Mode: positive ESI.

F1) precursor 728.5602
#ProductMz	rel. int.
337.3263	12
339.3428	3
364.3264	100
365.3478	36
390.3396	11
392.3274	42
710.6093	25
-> Best ion formula, uncertain: C41H79NO7P+. A better scan would help confirm this. tR 1346 s.

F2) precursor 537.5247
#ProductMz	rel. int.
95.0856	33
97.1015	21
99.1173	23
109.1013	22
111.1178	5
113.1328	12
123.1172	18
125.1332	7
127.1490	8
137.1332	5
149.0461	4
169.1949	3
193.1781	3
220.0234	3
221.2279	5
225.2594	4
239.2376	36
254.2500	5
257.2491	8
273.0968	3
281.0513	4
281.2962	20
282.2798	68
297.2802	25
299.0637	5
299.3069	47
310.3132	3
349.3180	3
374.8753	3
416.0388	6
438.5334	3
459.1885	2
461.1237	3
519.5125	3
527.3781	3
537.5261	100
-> By mass alone: 149.0461 C6H5N4O+, 137.1332 C10H17+, 125.1332 C9H17+, 123.1172 C9H15+, 113.1328 C8H17+, 109.1013 C8H13+, 99.1173 C7H15+, 97.1015 C7H13+, 95.0856 C7H11+. tR 1361 s.

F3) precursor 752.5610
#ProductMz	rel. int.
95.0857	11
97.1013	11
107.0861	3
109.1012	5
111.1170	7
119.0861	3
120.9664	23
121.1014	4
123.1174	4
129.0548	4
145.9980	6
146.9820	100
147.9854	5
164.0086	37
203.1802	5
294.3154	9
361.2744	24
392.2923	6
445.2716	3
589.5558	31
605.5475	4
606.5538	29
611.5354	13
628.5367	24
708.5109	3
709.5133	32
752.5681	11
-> Composition C43H79NO7P+; not identified further. tR 1329 s.

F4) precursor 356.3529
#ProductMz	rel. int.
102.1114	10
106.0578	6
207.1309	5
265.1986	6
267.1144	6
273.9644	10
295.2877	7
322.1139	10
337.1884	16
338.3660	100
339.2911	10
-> Best ion formula, uncertain: C22H46NO2+. Much of the strong signal is not assigned to this ion. tR 1358 s.

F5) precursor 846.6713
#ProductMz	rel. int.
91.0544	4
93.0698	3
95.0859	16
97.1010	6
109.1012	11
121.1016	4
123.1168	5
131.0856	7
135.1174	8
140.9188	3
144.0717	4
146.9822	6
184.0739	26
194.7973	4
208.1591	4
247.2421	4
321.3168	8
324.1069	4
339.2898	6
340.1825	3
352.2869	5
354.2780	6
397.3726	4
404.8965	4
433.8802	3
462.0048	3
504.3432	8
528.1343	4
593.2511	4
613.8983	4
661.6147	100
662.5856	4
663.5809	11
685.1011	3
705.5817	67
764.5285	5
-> By mass alone: 135.1174 C10H15+, 131.0856 C10H11+, 123.1168 C9H15+, 109.1012 C8H13+, 97.1010 C7H13+, 95.0859 C7H11+. tR 1340 s.

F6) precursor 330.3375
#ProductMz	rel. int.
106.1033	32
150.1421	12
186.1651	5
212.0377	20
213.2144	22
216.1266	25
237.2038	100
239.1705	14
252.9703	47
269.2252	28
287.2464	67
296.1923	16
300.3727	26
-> Best ion formula, uncertain: C20H44NO2+. Much of the strong signal is not assigned to this ion. tR 1342 s.

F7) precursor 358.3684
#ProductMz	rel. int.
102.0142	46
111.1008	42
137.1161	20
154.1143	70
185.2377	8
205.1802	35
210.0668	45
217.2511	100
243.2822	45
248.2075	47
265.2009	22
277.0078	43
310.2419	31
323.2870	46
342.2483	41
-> Best ion formula, uncertain: C22H48NO2+. tR 1356 s.

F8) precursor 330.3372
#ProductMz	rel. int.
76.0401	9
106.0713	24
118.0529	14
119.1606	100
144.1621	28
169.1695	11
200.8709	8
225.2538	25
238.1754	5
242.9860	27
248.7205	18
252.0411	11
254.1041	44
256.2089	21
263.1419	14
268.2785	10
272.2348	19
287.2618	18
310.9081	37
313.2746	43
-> Best ion formula, uncertain: C20H44NO2+. Much of the strong signal is not assigned to this ion. tR 1363 s.

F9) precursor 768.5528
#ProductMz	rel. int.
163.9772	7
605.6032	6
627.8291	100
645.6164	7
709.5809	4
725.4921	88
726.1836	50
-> Composition C41H80NNaO8P+; not identified further. A better scan would help confirm this. Much of the strong signal is not assigned to this ion. tR 1347 s.

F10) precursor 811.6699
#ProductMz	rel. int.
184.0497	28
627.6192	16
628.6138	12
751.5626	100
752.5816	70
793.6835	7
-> Best ion formula, uncertain: C47H92N2O6P+. A better scan would help confirm this. tR 1346 s.

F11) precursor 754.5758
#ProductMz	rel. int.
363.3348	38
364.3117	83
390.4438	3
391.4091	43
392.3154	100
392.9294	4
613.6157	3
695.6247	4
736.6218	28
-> Best ion formula, uncertain: C43H81NO7P+. tR 1362 s.

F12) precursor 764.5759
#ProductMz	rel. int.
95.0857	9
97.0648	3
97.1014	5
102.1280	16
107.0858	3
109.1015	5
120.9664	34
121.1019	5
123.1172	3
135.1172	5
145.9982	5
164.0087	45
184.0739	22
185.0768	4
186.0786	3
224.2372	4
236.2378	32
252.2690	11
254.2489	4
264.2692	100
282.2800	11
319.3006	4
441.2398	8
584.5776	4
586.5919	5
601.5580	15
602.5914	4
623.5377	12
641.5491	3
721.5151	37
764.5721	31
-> By mass alone: 121.1019 C9H13+, 102.1280 C6H16N+, 97.1014 C7H13+, 95.0857 C7H11+. tR 1357 s.

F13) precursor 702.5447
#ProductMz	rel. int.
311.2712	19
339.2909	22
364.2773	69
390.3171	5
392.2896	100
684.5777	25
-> Best ion formula, uncertain: C39H77NO7P+. tR 1332 s.

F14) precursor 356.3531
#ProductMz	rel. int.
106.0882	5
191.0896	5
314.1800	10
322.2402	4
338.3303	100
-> Best ion formula, uncertain: C22H46NO2+. Much of the strong signal is not assigned to this ion. tR 1341 s.

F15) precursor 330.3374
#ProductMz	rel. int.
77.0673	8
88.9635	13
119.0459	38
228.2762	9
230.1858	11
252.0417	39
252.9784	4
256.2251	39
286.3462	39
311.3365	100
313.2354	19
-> C20H44NO2+; most likely C20H40O2 as [M+NH4]+. No structure assigned. Much of the strong signal is not assigned to this ion. tR 1353 s.

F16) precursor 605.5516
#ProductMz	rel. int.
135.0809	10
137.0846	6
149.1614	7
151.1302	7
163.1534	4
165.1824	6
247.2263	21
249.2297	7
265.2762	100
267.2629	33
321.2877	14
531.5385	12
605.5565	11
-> Best ion formula, uncertain: C39H73O4+. A better scan would help confirm this. Much of the strong signal is not assigned to this ion. tR 1350 s.

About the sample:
Organism: Homo sapiens
Acquired on: LTQ Orbitrap Velos
Material: cells
Treatment: viral protein orf8 plasmid
Strain: HEK293T
Time: 48 h
Study: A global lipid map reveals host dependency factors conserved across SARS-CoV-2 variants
